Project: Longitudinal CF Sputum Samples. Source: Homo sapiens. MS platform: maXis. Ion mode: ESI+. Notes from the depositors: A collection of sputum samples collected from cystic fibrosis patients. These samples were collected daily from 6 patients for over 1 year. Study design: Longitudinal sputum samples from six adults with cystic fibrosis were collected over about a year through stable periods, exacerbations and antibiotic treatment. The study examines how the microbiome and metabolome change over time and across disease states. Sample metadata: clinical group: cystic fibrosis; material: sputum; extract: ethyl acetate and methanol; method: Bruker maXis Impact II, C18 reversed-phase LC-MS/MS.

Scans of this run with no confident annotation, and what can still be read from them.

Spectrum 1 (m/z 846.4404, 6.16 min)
peak_mz=119.0842 I=47 annotation=C9H11+
peak_mz=120.0881 I=6
peak_mz=135.0785 I=15 annotation=C9H11O+
peak_mz=147.0625 I=2
peak_mz=281.1377 I=22 annotation=C15H21O5+
peak_mz=282.1372 I=3
peak_mz=295.1133 I=3
peak_mz=415.2094 I=100 annotation=C24H31O6+
peak_mz=416.2128 I=26
peak_mz=417.2168 I=5
peak_mz=432.2360 I=4
peak_mz=437.1920 I=48 annotation=C26H29O6+
ID: Ion formula probably C48H64NO12+. This ion alone may not settle the call. (p = 0.70)

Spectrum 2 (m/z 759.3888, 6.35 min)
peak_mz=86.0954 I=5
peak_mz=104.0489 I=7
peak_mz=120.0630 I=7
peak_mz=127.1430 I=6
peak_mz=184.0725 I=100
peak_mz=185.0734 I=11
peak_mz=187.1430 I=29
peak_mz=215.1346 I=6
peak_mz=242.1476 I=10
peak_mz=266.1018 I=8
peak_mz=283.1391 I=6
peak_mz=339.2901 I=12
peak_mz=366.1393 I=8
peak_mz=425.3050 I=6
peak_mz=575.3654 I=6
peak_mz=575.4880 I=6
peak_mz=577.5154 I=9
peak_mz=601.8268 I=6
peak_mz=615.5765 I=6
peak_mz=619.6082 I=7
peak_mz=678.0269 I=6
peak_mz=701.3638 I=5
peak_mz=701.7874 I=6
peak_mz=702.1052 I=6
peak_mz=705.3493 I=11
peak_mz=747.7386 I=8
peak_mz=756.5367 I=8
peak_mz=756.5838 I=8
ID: By mass alone: 104.0489 C7H6N+, 86.0954 C5H12N+.

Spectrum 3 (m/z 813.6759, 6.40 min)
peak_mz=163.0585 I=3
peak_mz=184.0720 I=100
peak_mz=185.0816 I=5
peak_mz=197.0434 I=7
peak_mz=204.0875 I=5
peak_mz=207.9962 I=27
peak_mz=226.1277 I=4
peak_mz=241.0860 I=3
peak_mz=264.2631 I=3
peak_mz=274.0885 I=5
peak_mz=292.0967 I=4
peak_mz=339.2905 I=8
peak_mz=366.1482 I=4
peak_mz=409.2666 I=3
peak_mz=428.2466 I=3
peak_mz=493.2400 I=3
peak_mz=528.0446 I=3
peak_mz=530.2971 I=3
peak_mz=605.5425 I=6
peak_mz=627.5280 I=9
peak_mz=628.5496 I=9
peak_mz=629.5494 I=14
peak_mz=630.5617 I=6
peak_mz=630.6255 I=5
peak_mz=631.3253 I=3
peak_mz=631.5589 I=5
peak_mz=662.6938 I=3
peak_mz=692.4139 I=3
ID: The ion is C47H94N2O6P+. A better scan would help confirm this. (p = 0.91)

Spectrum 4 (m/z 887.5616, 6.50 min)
peak_mz=104.1192 I=6
peak_mz=130.0466 I=6
peak_mz=155.0068 I=6
peak_mz=183.1481 I=7
peak_mz=199.1561 I=6
peak_mz=203.1767 I=10 annotation=C15H23+
peak_mz=269.2303 I=12
peak_mz=283.0183 I=26 annotation=C8H12O9P+
peak_mz=339.2972 I=12
peak_mz=341.3042 I=26 annotation=C21H41O3+
peak_mz=358.1739 I=9
peak_mz=443.2528 I=6
peak_mz=495.2433 I=6
peak_mz=502.2000 I=7
peak_mz=514.1589 I=6
peak_mz=524.2224 I=8
peak_mz=563.1016 I=6
peak_mz=627.5334 I=100 annotation=C41H71O4+
peak_mz=628.5323 I=30
peak_mz=629.5485 I=36 annotation=C41H73O4+
peak_mz=630.5553 I=13 annotation=C41H74O4+•
peak_mz=631.5887 I=12
peak_mz=637.3569 I=7
peak_mz=659.1935 I=6
peak_mz=696.6962 I=6
peak_mz=741.4761 I=6
peak_mz=769.0222 I=6
peak_mz=885.5572 I=8
ID: Ion C47H84O13P+, likely [M+H]+ of C47H83O13P; structure open. Class: Glycerophospholipids. (p = 0.82)

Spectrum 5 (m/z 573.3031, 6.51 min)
peak_mz=95.0837 I=3
peak_mz=97.1362 I=3
peak_mz=98.9814 I=5
peak_mz=155.0091 I=23 annotation=C3H8O5P+
peak_mz=173.0250 I=8
peak_mz=181.9822 I=3
peak_mz=201.1304 I=5
peak_mz=212.8438 I=3
peak_mz=217.1591 I=4
peak_mz=225.0233 I=3
peak_mz=239.2304 I=5
peak_mz=313.2731 I=100 annotation=C19H37O3+
peak_mz=313.3490 I=3
peak_mz=314.2769 I=24
peak_mz=315.2967 I=3
peak_mz=322.1586 I=3
peak_mz=327.2546 I=3
peak_mz=335.0819 I=5
peak_mz=352.1678 I=3
peak_mz=385.2334 I=3
peak_mz=387.2832 I=4
peak_mz=405.2697 I=4
peak_mz=406.9030 I=3
peak_mz=482.1880 I=3
peak_mz=483.2462 I=3
peak_mz=491.1078 I=4
peak_mz=497.2022 I=3
peak_mz=537.9523 I=3
ID: A weak lead: LPI 16:0, C25H49O12P, [M+H]+. A better scan would help confirm this. (p = 0.57)

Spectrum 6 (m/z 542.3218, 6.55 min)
peak_mz=104.1067 I=33 annotation=C5H14NO+
peak_mz=104.1301 I=8
peak_mz=105.1085 I=10
peak_mz=120.0843 I=8
peak_mz=121.0706 I=7
peak_mz=146.9776 I=7
peak_mz=184.0724 I=100
peak_mz=213.1011 I=7
peak_mz=263.1475 I=11
peak_mz=275.1441 I=8
peak_mz=282.0755 I=8
peak_mz=282.2760 I=8 annotation=C18H36NO+
peak_mz=307.1386 I=7
peak_mz=337.2814 I=9
peak_mz=338.2792 I=7 annotation=C17H41NO3P+
peak_mz=420.8933 I=10
peak_mz=437.1855 I=8
peak_mz=439.2226 I=11 annotation=C23H36O6P+ (loss of C5H13NO)
peak_mz=458.9164 I=10
peak_mz=475.1864 I=8
peak_mz=483.2447 I=85 annotation=C25H40O7P+ (loss of C3H9N)
peak_mz=484.2505 I=21
peak_mz=485.2460 I=11
peak_mz=503.1649 I=7
peak_mz=523.1691 I=32
peak_mz=524.1804 I=28
peak_mz=525.1760 I=7
peak_mz=526.3402 I=10
ID: A weak lead: LPC 20:5, C28H48NO7P, [M+H]+. (p = 0.65)

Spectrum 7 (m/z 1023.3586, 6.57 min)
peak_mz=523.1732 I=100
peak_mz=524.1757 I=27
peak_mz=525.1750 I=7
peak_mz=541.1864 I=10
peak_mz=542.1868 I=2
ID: Ion formula probably C50H62F6NaO10S2+. This ion alone may not settle the call. Some main peaks are unassigned, so the spectrum may be mixed.

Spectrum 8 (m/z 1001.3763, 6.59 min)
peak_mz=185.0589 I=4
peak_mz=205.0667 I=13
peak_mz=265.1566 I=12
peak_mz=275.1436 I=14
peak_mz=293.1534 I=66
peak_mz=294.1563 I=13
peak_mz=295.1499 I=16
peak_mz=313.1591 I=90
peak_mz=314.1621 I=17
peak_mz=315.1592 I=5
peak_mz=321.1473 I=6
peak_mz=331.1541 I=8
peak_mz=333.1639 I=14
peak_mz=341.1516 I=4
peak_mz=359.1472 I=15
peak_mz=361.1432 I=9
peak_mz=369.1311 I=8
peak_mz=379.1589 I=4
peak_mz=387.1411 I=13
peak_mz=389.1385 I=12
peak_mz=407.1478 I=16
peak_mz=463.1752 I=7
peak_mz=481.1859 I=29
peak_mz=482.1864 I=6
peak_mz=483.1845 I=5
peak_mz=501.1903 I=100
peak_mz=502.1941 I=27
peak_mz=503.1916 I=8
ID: Ion formula probably C50H63F6O10S2+. (p = 0.82)

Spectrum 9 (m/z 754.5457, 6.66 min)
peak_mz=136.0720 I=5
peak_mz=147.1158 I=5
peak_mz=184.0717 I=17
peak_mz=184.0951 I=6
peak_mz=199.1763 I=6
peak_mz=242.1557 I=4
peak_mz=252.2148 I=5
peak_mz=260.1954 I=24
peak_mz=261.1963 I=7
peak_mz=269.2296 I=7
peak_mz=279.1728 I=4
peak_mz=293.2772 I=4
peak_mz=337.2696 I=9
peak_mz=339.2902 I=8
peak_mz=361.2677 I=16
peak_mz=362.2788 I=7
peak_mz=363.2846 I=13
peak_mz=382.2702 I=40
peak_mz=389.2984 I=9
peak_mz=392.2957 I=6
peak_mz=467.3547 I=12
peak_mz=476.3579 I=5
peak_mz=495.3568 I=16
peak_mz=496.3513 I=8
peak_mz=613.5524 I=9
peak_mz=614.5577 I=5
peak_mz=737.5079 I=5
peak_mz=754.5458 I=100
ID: By mass alone: 147.1158 C11H15+.

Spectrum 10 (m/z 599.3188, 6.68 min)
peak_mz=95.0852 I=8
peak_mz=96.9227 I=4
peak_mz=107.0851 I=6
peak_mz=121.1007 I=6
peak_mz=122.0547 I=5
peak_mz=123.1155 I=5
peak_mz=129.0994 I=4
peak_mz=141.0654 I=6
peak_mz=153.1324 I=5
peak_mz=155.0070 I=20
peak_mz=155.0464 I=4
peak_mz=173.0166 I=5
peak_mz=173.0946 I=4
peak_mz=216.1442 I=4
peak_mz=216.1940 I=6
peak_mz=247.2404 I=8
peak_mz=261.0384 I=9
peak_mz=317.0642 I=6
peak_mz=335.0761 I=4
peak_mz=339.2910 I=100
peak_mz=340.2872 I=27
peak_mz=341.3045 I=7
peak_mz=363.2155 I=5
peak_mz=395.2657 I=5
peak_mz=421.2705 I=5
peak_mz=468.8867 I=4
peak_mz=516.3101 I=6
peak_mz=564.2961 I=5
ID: Ion formula probably C27H52O12P+.

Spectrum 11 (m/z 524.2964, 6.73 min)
peak_mz=88.0359 I=7
peak_mz=111.1167 I=10 annotation=C8H15+
peak_mz=121.0987 I=9
peak_mz=123.1167 I=15 annotation=C9H15+
peak_mz=143.0073 I=6
peak_mz=149.1340 I=9
peak_mz=173.0183 I=8
peak_mz=184.0734 I=30
peak_mz=186.1208 I=7
peak_mz=189.0334 I=9
peak_mz=197.0886 I=8
peak_mz=228.9787 I=14
peak_mz=246.0137 I=10 annotation=C8H9NO6P+
peak_mz=279.1181 I=7
peak_mz=281.1372 I=7 annotation=C15H21O5+
peak_mz=339.2897 I=100 annotation=C21H39O3+ (loss of C3H8NO6P)
peak_mz=340.2923 I=53
peak_mz=341.3058 I=8
peak_mz=352.2772 I=7
peak_mz=354.3004 I=6 annotation=C21H40NO3+ (loss of C3H7O6P)
peak_mz=369.0896 I=7
peak_mz=376.1406 I=6
peak_mz=381.1661 I=6 annotation=C16H30O8P+ (loss of C8H17NO)
peak_mz=457.1627 I=6
peak_mz=476.2520 I=7
peak_mz=477.2912 I=6
peak_mz=503.1606 I=7
peak_mz=510.2443 I=8
ID: Ion C24H47NO9P+, likely [M+H]+ of C24H46NO9P; structure open. Class: Glycerophospholipids. A better scan would help confirm this. (p = 0.89)

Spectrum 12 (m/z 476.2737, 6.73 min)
peak_mz=91.0547 I=4 annotation=C7H7+
peak_mz=109.0991 I=6
peak_mz=119.0863 I=4
peak_mz=120.9703 I=4
peak_mz=135.1133 I=4
peak_mz=145.9929 I=6
peak_mz=195.0021 I=25 annotation=C3H9NaO6P+
peak_mz=200.9471 I=5
peak_mz=220.0254 I=4
peak_mz=248.0104 I=7
peak_mz=264.2686 I=6 annotation=C18H34N+
peak_mz=300.1163 I=5
peak_mz=313.2720 I=55 annotation=C19H37O3+ (loss of C2H7NNaO4P)
peak_mz=314.2759 I=17
peak_mz=321.2041 I=4 annotation=C19H29O4+ (loss of C2H15NNaO3P)
peak_mz=335.2594 I=5
peak_mz=339.2183 I=8
peak_mz=339.2887 I=11
peak_mz=351.2231 I=6
peak_mz=415.2232 I=19
peak_mz=416.2279 I=11
peak_mz=417.2262 I=6
peak_mz=433.2306 I=100 annotation=C19H39NaO7P+ (loss of C2H5N)
peak_mz=434.2362 I=21
peak_mz=435.2325 I=11
peak_mz=458.2817 I=4
peak_mz=467.1953 I=4
peak_mz=476.2683 I=10 annotation=precursor
ID: A weak lead: LPE 16:0, C21H44NO7P, [M+Na]+. (p = 0.64)

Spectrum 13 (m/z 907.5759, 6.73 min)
peak_mz=86.0948 I=5 annotation=C5H12N+
peak_mz=121.0979 I=6
peak_mz=129.1059 I=5
peak_mz=184.0760 I=23
peak_mz=185.1273 I=7 annotation=C9H17N2O2+
peak_mz=282.2765 I=7 annotation=C18H36NO+
peak_mz=283.0186 I=16
peak_mz=313.1388 I=5
peak_mz=313.2735 I=57
peak_mz=314.2769 I=10
peak_mz=341.3060 I=5
peak_mz=393.2374 I=8
peak_mz=406.3598 I=6
peak_mz=436.2786 I=28
peak_mz=454.2933 I=100 annotation=C28H40NO4+
peak_mz=455.2935 I=40
peak_mz=492.2808 I=7
peak_mz=518.3132 I=5
peak_mz=627.5284 I=28
peak_mz=628.5287 I=17
peak_mz=629.5460 I=19
peak_mz=629.6138 I=7 annotation=C38H81N2O4+
peak_mz=630.5560 I=7 annotation=C37H77NO4P+
peak_mz=631.5632 I=5
peak_mz=705.3814 I=5 annotation=C30H63N2O12P2+
peak_mz=762.4222 I=6 annotation=C34H70NO13P2+ (loss of C8H19NO)
peak_mz=818.1025 I=5
peak_mz=860.4828 I=5
ID: Ion formula probably C42H89N2O14P2+. (p = 0.59)

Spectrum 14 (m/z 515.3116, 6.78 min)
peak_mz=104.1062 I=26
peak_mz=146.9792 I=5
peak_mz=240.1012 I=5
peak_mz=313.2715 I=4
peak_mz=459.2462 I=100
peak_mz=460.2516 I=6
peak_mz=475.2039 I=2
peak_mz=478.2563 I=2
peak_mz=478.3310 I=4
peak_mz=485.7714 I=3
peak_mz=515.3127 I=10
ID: Losses from the precursor: C4H8 to 459.2462. By mass alone: 104.1062 C5H14NO+.

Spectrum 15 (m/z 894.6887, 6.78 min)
peak_mz=104.1045 I=20
peak_mz=168.0682 I=4
peak_mz=184.0712 I=16
peak_mz=200.1390 I=3
peak_mz=249.1653 I=5
peak_mz=296.2910 I=9 annotation=C19H38NO+
peak_mz=315.1994 I=4
peak_mz=339.2789 I=3
peak_mz=357.1685 I=4
peak_mz=370.2459 I=5
peak_mz=399.3575 I=8 annotation=C28H47O+
peak_mz=428.2378 I=4
peak_mz=459.2456 I=9 annotation=C23H40O7P+
peak_mz=471.2462 I=4
peak_mz=478.3478 I=7 annotation=C28H48NO5+
peak_mz=496.3402 I=100 annotation=C24H51NO7P+
peak_mz=497.3382 I=27 annotation=C28H50O5P+
peak_mz=498.3401 I=8
peak_mz=518.3196 I=41 annotation=C26H49NO7P+
peak_mz=518.3795 I=4
peak_mz=519.3202 I=15
peak_mz=519.6208 I=5
peak_mz=543.2533 I=6
peak_mz=553.3254 I=4
peak_mz=625.8408 I=4
peak_mz=830.9527 I=4
peak_mz=848.1090 I=4
peak_mz=894.6980 I=8 annotation=precursor
ID: A weak lead: PC 44:3;O, C52H98NO9P, [M+H-H2O]+. (p = 0.58)

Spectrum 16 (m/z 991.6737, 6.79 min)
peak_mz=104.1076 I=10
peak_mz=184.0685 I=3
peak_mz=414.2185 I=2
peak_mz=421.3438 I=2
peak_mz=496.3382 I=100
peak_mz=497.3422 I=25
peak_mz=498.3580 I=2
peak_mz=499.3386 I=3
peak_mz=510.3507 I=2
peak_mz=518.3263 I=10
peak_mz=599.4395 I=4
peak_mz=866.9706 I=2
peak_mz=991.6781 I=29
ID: The ion is C48H101N2O14P2+. A better scan would help confirm this. (p = 0.95)

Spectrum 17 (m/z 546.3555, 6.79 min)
peak_mz=86.0977 I=5
peak_mz=104.1053 I=31 annotation=C5H14NO+
peak_mz=104.1348 I=4
peak_mz=105.1109 I=4
peak_mz=106.8564 I=3
peak_mz=109.1019 I=4
peak_mz=120.0756 I=3
peak_mz=124.9919 I=4
peak_mz=129.1043 I=4
peak_mz=140.0640 I=2
peak_mz=146.9793 I=3
peak_mz=171.1178 I=4
peak_mz=184.0728 I=100
peak_mz=185.0736 I=7
peak_mz=205.0017 I=3
peak_mz=207.9875 I=3
peak_mz=217.0767 I=3
peak_mz=258.0875 I=3
peak_mz=262.0777 I=3
peak_mz=281.1344 I=4
peak_mz=321.2261 I=4
peak_mz=339.2632 I=2
peak_mz=368.0273 I=3
peak_mz=434.6800 I=3
peak_mz=460.2488 I=3
peak_mz=471.2677 I=2
peak_mz=529.3259 I=3
peak_mz=546.3520 I=10 annotation=precursor
ID: A weak lead: LPC 20:3, C28H52NO7P, [M+H]+. (p = 0.51)

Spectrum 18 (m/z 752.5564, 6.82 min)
peak_mz=93.0740 I=14
peak_mz=129.0573 I=12 annotation=C9H7N+•
peak_mz=133.0988 I=11
peak_mz=146.9815 I=15
peak_mz=164.0032 I=22
peak_mz=184.0718 I=38
peak_mz=189.1688 I=11
peak_mz=204.0849 I=15
peak_mz=307.2990 I=21 annotation=C21H39O+
peak_mz=315.1730 I=11 annotation=C23H23O+
peak_mz=330.2788 I=15 annotation=C22H36NO+
peak_mz=337.2697 I=35 annotation=C21H37O3+
peak_mz=339.2907 I=12 annotation=C24H37N+•
peak_mz=349.1999 I=11
peak_mz=361.2739 I=100
peak_mz=362.2701 I=21
peak_mz=363.2859 I=60 annotation=C23H39O3+
peak_mz=387.3015 I=12
peak_mz=389.3069 I=32 annotation=C28H39N+•
peak_mz=390.3130 I=11
peak_mz=392.2893 I=14
peak_mz=416.2876 I=13 annotation=C22H43NO4P+
peak_mz=438.7130 I=12
peak_mz=467.3250 I=12 annotation=C27H48O4P+
peak_mz=613.5538 I=23 annotation=C41H73O3+ (loss of C2H6NO4P)
peak_mz=614.5540 I=12
peak_mz=614.5827 I=15 annotation=C41H76NO2+ (loss of C2H3O5P)
peak_mz=750.5557 I=11
ID: Ion formula probably C43H79NO7P+. (p = 0.75)

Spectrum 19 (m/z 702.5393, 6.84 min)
peak_mz=86.0930 I=5
peak_mz=107.0842 I=4
peak_mz=142.0315 I=4
peak_mz=155.0078 I=6
peak_mz=177.1624 I=3
peak_mz=184.0722 I=100
peak_mz=184.1150 I=7
peak_mz=185.0794 I=6 annotation=C9H13O4+
peak_mz=187.1417 I=5
peak_mz=263.2378 I=4
peak_mz=266.2832 I=4
peak_mz=279.2669 I=14 annotation=C19H35O+
peak_mz=296.2931 I=10 annotation=C19H38NO+
peak_mz=305.1214 I=3
peak_mz=311.2516 I=3
peak_mz=313.2699 I=9 annotation=C19H37O3+
peak_mz=314.2772 I=6
peak_mz=339.2893 I=58
peak_mz=339.3334 I=3
peak_mz=340.2898 I=10
peak_mz=352.8547 I=3
peak_mz=363.9711 I=3
peak_mz=364.2596 I=16
peak_mz=400.2179 I=3
peak_mz=462.2953 I=3
peak_mz=529.2429 I=4
peak_mz=561.5198 I=3
peak_mz=562.5424 I=7
ID: Ion formula probably C39H77NO7P+. Class: Glycerophospholipids. (p = 0.89)
